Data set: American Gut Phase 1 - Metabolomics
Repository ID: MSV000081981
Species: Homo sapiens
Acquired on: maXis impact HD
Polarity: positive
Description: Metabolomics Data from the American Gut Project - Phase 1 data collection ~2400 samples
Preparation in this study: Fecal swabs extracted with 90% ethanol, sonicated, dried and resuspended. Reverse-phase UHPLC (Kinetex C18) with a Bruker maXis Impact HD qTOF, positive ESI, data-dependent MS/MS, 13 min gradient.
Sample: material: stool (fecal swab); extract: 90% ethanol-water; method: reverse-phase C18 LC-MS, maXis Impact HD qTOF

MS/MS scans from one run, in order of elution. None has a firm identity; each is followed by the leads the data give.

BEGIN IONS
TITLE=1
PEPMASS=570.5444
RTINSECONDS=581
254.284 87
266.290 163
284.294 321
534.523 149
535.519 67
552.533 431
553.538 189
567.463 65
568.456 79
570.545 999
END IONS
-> Likely formula C35H71NO4 ([M+H]+, ion C35H72NO4+). Class: Sphingolipids. (p = 0.74).
Peaks: 254.284 C17H36N+; 284.294 C18H38NO+; 534.523 C35H68NO2+ (2 H2O lost); 552.533 C35H70NO3+ (H2O lost); 570.545 C35H72NO4+ (precursor)

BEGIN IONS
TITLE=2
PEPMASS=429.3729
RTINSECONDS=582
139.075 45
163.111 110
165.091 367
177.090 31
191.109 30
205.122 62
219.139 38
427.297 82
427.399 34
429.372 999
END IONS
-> Composition C29H49O2+; not identified further. A better scan would help confirm this. (p = 0.96).
Peaks: 139.075 C8H11O2+; 163.111 C11H15O+; 165.091 C10H13O2+; 177.090 C11H13O2+; 205.122 C13H17O2+; 429.372 C29H49O2+ (precursor)

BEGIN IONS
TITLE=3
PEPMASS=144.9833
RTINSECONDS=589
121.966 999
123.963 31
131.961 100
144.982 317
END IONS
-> Reads as inorganic or metal-containing ion. (p = 0.80)

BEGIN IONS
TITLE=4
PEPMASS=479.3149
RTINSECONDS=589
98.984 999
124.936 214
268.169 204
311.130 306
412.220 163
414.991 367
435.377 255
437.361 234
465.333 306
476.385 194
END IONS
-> Ion formula probably C24H48O7P+. A better scan would help confirm this.

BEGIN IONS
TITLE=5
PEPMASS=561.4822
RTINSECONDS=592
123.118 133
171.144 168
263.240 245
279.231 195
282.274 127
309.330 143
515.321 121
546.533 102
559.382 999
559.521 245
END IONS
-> No annotation.

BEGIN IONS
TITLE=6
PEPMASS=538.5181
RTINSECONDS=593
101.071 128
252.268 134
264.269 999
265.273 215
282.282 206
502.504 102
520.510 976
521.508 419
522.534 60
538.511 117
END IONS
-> Composition C34H68NO3+; not identified further. A better scan would help confirm this.

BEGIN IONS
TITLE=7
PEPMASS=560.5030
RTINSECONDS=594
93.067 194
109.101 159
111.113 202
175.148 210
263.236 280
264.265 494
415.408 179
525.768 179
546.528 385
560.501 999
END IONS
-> Ion formula probably C36H66NO3+. A better scan would help confirm this.

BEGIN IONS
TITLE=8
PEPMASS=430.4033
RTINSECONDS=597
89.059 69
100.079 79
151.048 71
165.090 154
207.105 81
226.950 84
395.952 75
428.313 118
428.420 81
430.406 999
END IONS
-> Small ions: 89.059 C4H9O2+. Commonly read as 89.059 (polyethylene glycol unit), though other structures fit.

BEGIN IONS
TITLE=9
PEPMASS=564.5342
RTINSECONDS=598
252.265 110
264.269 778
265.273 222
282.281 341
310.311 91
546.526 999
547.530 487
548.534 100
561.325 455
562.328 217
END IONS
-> Composition C36H70NO3+; not identified further.

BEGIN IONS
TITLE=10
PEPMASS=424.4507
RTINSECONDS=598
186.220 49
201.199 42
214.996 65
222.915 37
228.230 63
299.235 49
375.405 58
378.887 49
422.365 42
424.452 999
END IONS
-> Ion formula probably C28H58NO+. A better scan would help confirm this.

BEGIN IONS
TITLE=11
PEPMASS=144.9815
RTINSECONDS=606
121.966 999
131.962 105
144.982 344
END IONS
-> Reads as inorganic or metal-containing ion. (p = 0.80)

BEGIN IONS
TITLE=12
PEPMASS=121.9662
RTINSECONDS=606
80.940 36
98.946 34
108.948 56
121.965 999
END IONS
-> Reads as inorganic or metal-containing ion. (p = 0.80)

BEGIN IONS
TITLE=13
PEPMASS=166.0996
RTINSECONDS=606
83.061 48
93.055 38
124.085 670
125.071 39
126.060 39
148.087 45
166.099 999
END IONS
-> Small ions: 125.071 C6H9N2O+.

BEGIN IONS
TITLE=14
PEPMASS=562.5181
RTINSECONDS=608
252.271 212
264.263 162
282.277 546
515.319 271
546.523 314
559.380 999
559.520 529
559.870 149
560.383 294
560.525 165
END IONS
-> Ion formula probably C36H68NO3+. A better scan would help confirm this.

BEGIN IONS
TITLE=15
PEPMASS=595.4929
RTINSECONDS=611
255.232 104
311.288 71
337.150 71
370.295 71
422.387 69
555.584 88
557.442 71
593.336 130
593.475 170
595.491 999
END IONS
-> Ion formula probably C36H67O6+. A better scan would help confirm this.
